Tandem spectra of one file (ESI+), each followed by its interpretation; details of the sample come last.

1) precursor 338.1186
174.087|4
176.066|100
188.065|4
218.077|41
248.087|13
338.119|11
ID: Neutral losses: C6H10O5 to 176.066. Candidate ion formulas, none certain: C15H20N3O4S+, score 0.09. It comes off at 58 s.

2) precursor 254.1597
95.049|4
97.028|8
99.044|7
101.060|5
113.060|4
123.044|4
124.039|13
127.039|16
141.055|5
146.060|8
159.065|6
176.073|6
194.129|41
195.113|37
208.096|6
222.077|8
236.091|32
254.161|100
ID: No annotation. It comes off at 57 s.

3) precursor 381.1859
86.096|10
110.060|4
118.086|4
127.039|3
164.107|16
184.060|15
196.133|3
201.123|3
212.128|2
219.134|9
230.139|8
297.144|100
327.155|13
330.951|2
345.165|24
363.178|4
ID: Neutral losses: 2 H2O to 345.165, 3 H2O to 327.155. Small ions: 164.107 C10H14NO+, 86.096 C5H12N+. Candidate ion formulas, none certain: C15H29N2O9+, score 0.38. It comes off at 68 s.

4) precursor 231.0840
84.045|2
114.092|1
120.066|2
199.058|50 [C7H12NaO5+ loss of CH4O]
213.073|10 [C8H14NaO5+ loss of H2O]
231.084|100 [C8H16NaO6+ (precursor)]
ID: Ion formula probably C8H16NaO6+. This ion alone may not settle the call. Confidence 0.71. It comes off at 55 s.

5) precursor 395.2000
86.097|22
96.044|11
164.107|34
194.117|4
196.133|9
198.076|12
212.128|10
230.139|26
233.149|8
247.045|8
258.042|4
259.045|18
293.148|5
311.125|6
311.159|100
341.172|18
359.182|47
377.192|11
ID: Small ions: 164.107 C10H14NO+, 96.044 C5H6NO+, 86.097 C5H12N+. It comes off at 58 s.

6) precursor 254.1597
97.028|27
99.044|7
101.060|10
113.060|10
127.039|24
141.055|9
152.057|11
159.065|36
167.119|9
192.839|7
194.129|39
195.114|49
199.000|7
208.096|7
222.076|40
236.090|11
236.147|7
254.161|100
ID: No confident match or formula. It comes off at 68 s.

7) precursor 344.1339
97.029|9 [C5H5O2+]
107.049|9 [C7H7O+]
119.049|7 [C8H7O+]
123.044|12 [C7H7O2+]
127.039|8 [C6H7O3+]
136.076|28 [C8H10NO+]
144.065|9 [C6H10NO3+]
147.044|10 [C9H7O2+ loss of C6H15NO6]
148.076|28 [C9H10NO+ loss of C6H12O7]
165.055|35 [C9H9O3+ loss of C6H13NO5]
182.081|33 [C9H12NO3+ loss of C6H10O5]
194.081|12 [C10H12NO3+ loss of C5H10O5]
260.092|5 [C14H14NO4+ loss of CH8O4]
262.108|9 [C14H16NO4+ loss of CH6O4]
280.118|48 [C14H18NO5+ loss of CH2O2 + H2O]
298.128|6 [C14H20NO6+ loss of CH2O2]
308.112|65 [C15H18NO6+ loss of 2 H2O]
326.123|100 [C15H20NO7+ loss of H2O]
ID: Likely N-Fructosyl tyrosine, O=C(O)C(Cc1ccc(O)cc1)NCC1(O)OC(CO)C(O)C1O or a close isomer (C15H21NO8, [M+H]+). Confidence 0.83. It comes off at 50 s.
Ranked candidates for C15H21NO8 [M+H]+: 0.18 N-(1-deoxy-fructopyranos-1-yl)-tyrosine betaine, O=C(O)C(Cc1ccc(O)cc1)NCC1(O)OCC(O)C(O)C1O | 0.17 N-Fructosyl tyrosine, O=C(O)C(Cc1ccc(O)cc1)NCC1(O)OC(CO)C(O)C1O | 0.03 O=C(O)C(Cc1ccc(O)cc1)NCC(=O)C(O)C(O)C(O)CO | 0.62 something else

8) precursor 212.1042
125.071|32 [C6H9N2O+ loss of C3H5NO2]
138.103|3
153.066|13 [C7H9N2O2+ loss of C2H5NO]
166.098|31 [C8H12N3O+ loss of CH2O2]
184.108|9 [C8H14N3O2+ loss of CO]
195.076|100 [C9H11N2O3+ loss of NH3]
212.104|85 [C9H14N3O3+ (precursor)]
ID: Ion C9H14N3O3+, likely [M+H]+ of C9H13N3O3; structure open. Confidence 0.72. It comes off at 53 s.

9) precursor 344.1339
97.028|9 [C5H5O2+]
107.049|8 [C7H7O+]
119.049|7 [C8H7O+]
123.044|13 [C7H7O2+]
127.039|6 [C6H7O3+]
136.076|26 [C8H10NO+]
144.065|8 [C6H10NO3+]
147.044|8 [C9H7O2+ loss of C6H15NO6]
148.076|20 [C9H10NO+ loss of C6H12O7]
165.055|34 [C9H9O3+ loss of C6H13NO5]
182.081|32 [C9H12NO3+ loss of C6H10O5]
194.081|10 [C10H12NO3+ loss of C5H10O5]
260.091|8 [C14H14NO4+ loss of CH8O4]
262.108|6 [C14H16NO4+ loss of CH6O4]
280.118|49 [C14H18NO5+ loss of CH2O2 + H2O]
298.129|5 [C14H20NO6+ loss of CH2O2]
308.112|71 [C15H18NO6+ loss of 2 H2O]
326.123|100 [C15H20NO7+ loss of H2O]
ID: Likely N-Fructosyl tyrosine, O=C(O)C(Cc1ccc(O)cc1)NCC1(O)OC(CO)C(O)C1O or a close isomer (C15H21NO8, [M+H]+). Confidence 0.83. It comes off at 56 s.
Ranked candidates for C15H21NO8 [M+H]+: 0.18 N-(1-deoxy-fructopyranos-1-yl)-tyrosine betaine, O=C(O)C(Cc1ccc(O)cc1)NCC1(O)OCC(O)C(O)C1O | 0.17 N-Fructosyl tyrosine, O=C(O)C(Cc1ccc(O)cc1)NCC1(O)OC(CO)C(O)C1O | 0.03 O=C(O)C(Cc1ccc(O)cc1)NCC(=O)C(O)C(O)C(O)CO | 0.62 something else

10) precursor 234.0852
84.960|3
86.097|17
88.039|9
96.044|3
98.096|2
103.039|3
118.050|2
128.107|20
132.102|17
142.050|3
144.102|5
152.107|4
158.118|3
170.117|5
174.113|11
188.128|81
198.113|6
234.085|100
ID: Composition C9H13N3NaO3+; not identified further. This ion alone may not settle the call. It comes off at 65 s.

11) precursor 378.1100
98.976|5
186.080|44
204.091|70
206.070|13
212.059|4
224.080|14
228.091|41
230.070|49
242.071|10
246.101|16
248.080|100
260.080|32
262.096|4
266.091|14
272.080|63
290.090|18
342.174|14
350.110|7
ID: Candidate ion formulas, none certain: C18H21NO6P+, score 0.66. Top candidate: [M+H]+ of C18H20NO6P. It comes off at 67 s.

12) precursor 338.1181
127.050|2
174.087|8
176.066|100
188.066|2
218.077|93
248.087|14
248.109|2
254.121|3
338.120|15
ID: Neutral losses: C6H10O5 to 176.066. Small ions: 174.087 C6H12N3O3+. Candidate ion formulas, none certain: C15H20N3O4S+, score 0.16. It comes off at 64 s.

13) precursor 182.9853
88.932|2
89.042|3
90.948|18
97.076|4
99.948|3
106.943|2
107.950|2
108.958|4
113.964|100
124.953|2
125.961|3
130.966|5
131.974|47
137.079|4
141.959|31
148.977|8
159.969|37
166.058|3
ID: Reads as inorganic or metal-containing ion. Confidence 0.80. It comes off at 67 s.

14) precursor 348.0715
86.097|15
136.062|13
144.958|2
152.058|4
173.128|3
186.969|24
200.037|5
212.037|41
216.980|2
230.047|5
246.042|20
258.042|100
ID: Ion formula probably C10H15N5O7P+. A better scan would help confirm this. It comes off at 52 s.

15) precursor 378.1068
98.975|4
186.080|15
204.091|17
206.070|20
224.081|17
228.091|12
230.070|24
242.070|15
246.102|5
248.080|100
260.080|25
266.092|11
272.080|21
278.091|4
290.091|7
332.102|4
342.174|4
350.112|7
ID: Candidate ion formulas, none certain: C11H26NO9P2+, score 0.17; C13H21N3O8P+, score 0.09. It comes off at 60 s.

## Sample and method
Mass spectrometer: Q-Exactive
Preparation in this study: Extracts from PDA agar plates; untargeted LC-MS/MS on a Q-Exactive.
Medium: PDA agar
Run type: medium control
Study: Fusarium - Serratia Interaction
Tags: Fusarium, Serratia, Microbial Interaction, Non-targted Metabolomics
